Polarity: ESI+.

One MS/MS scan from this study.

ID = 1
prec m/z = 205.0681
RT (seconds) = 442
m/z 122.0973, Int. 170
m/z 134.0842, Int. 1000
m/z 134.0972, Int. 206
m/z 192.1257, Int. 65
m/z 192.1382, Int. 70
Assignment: No confident formula. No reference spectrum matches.
